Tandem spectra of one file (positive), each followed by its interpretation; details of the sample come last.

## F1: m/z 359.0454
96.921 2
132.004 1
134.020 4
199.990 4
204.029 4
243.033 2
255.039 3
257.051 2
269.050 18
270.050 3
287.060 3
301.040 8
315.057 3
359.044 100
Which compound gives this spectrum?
Precursor loses CO2 to 315.057. Ranked ion formulas (unconfirmed): C15H11N4O5S+ (89% of fragment height). Observed at 0.2 min.

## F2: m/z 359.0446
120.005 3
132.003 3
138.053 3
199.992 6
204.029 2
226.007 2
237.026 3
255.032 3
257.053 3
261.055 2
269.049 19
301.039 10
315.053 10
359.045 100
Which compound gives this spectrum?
Precursor loses CO2 to 315.053. Ranked ion formulas (unconfirmed): C15H11N4O5S+ (100% of fragment height). Observed at 0.3 min.

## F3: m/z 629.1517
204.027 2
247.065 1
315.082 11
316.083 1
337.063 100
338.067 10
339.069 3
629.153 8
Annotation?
Ranked ion formulas (unconfirmed): C30H29O15+ (95% of fragment height). Observed at 0.3 min.

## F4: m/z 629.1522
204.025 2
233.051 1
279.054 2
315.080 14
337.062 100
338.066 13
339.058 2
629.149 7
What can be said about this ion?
Ranked ion formulas (unconfirmed): C30H29O15+ (100% of fragment height). Observed at 0.3 min.

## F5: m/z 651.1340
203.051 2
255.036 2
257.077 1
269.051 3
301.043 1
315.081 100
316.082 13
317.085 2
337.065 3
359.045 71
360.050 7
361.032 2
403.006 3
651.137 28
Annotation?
Ranked ion formulas (unconfirmed): C30H28NaO15+ (97% of fragment height). Observed at 0.3 min.

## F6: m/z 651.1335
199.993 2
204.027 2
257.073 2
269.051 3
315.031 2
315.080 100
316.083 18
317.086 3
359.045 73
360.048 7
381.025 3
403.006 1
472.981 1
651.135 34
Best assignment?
Ranked ion formulas (unconfirmed): C25H32O18P+ (100% of fragment height). Observed at 0.3 min.

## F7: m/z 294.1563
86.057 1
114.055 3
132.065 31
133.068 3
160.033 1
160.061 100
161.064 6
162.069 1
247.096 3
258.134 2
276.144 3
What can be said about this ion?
Likely formula C12H23NO7 ([M+H]+, ion C12H24NO7+). Likely class: Carboxylic acids and derivatives. (p = 0.77). Observed at 0.4 min.
Assigned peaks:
  132.065 C5H10NO3+
  160.061 C6H10NO4+

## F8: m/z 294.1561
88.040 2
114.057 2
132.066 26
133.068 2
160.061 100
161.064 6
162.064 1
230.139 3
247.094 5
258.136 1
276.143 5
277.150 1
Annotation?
Likely formula C12H23NO7 ([M+H]+, ion C12H24NO7+). Likely class: Carboxylic acids and derivatives. (p = 0.77). Observed at 0.4 min.
Assigned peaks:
  132.066 C5H10NO3+
  160.061 C6H10NO4+
  276.143 C12H22NO6+ loss of H2O

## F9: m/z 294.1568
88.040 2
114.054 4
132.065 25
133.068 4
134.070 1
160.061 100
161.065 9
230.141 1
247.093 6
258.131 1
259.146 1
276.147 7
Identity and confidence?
Likely formula C12H23NO7 ([M+H]+, ion C12H24NO7+). Likely class: Carboxylic acids and derivatives. (p = 0.77). Observed at 0.5 min.
Assigned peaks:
  132.065 C5H10NO3+
  160.061 C6H10NO4+
  276.147 C12H22NO6+ loss of H2O

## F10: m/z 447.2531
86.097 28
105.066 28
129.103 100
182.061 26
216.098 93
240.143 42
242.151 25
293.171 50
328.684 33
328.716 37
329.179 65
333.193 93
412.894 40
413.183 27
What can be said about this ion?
By mass alone: 86.097 C5H12N+. Commonly read as 86.097 (leucine or isoleucine immonium), though other structures fit. Observed at 2.4 min.

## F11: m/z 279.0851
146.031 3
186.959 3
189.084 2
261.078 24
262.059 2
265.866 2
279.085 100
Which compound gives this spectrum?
Ion formula probably C12H16NaO6+. A better scan would help confirm this. Observed at 2.7 min.

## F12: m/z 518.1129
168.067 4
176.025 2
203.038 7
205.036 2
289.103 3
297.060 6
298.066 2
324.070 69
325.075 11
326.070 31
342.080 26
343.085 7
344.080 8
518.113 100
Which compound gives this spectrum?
[M+H]+ of C24H21ClFN3O7; a weak lead is 1-hydroxymidazolam beta-glucuronide, O=C(O)C1OC(OCc2ncc3n2-c2ccc(Cl)cc2C(c2ccccc2F)=NC3)C(O)C(O)C1O or something close to it. Likely class: Benzodiazepines. (p = 0.66). Observed at 2.8 min.
Assigned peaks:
  297.060 C17H11ClFN2+
  342.080 C18H14ClFN3O+
  518.113 precursor
Ranked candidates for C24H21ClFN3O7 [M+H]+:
  66% 1-hydroxymidazolam beta-glucuronide, O=C(O)C1OC(OCc2ncc3n2-c2ccc(Cl)cc2C(c2ccccc2F)=NC3)C(O)C(O)C1O
  5% 4-hydroxymidazolam beta-glucuronide, Cc1ncc2n1-c1ccc(Cl)cc1C(c1ccccc1F)=NC2OC1OC(C(=O)O)C(O)C(O)C1O
  29% something else

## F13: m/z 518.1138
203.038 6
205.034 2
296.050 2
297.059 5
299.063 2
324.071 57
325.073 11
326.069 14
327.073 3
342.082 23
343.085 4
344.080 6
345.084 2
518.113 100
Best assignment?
[M+H]+ of C24H21ClFN3O7; a weak lead is 1-hydroxymidazolam beta-glucuronide, O=C(O)C1OC(OCc2ncc3n2-c2ccc(Cl)cc2C(c2ccccc2F)=NC3)C(O)C(O)C1O or something close to it. Likely class: Benzodiazepines. (p = 0.67). Observed at 2.8 min.
Assigned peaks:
  342.082 C18H14ClFN3O+
  518.113 precursor
Ranked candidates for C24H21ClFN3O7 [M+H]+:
  67% 1-hydroxymidazolam beta-glucuronide, O=C(O)C1OC(OCc2ncc3n2-c2ccc(Cl)cc2C(c2ccccc2F)=NC3)C(O)C(O)C1O
  5% 4-hydroxymidazolam beta-glucuronide, Cc1ncc2n1-c1ccc(Cl)cc1C(c1ccccc1F)=NC2OC1OC(C(=O)O)C(O)C(O)C1O
  28% something else

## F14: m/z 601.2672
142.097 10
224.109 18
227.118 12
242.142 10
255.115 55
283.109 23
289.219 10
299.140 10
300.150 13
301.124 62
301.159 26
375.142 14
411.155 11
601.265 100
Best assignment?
Likely formula C33H36N4O7 ([M+H]+, ion C33H37N4O7+). Likely class: Tetrapyrroles and derivatives. A better scan would help confirm this. (p = 0.84). Observed at 2.9 min.
Assigned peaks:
  142.097 C6H12N3O+
  224.109 C15H14NO+
  227.118 C14H15N2O+
  289.219 C19H29O2+
  300.150 C20H18N3+
  301.124 C21H17O2+
  301.159 C22H21O+
  601.265 precursor

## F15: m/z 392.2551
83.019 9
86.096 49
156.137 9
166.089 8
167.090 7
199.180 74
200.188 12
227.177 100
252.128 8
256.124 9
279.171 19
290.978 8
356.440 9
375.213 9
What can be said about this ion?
[M+H]+ of C21H33N3O4; a weak lead is Leu-Leu-Phe, CC(C)CC(N)C(=O)NC(CC(C)C)C(=O)NC(Cc1ccccc1)C(=O)O or something close to it. Likely class: Polypeptides. (p = 0.52). Observed at 2.9 min.
Assigned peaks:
  86.096 C5H12N+
  156.137 C9H18NO+
  199.180 C11H23N2O+
  279.171 C15H23N2O3+
Ranked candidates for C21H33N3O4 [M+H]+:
  6% Leu-Leu-Phe, CC(C)CC(N)C(=O)NC(CC(C)C)C(=O)NC(Cc1ccccc1)C(=O)O
  6% Ile-Leu-Phe, CCC(C)C(N)C(=O)NC(CC(C)C)C(=O)NC(Cc1ccccc1)C(=O)O
  4% Ile-Ile-Phe, CCC(C)C(N)C(=O)NC(C(=O)NC(Cc1ccccc1)C(=O)O)C(C)CC
  4% Leu-Ile-Phe, CCC(C)C(NC(=O)C(N)CC(C)C)C(=O)NC(Cc1ccccc1)C(=O)O
  80% something else

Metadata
Species: Homo sapiens
MS platform: maXis
Preparation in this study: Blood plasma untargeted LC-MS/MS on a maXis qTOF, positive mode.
Time: 060 min after dosing
Material: blood plasma
Treatment: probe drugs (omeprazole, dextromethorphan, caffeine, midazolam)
Method: LC-MS/MS positive mode maXis
Clinical group: after antibiotics
Study: INN - Drug Metabolism Blood
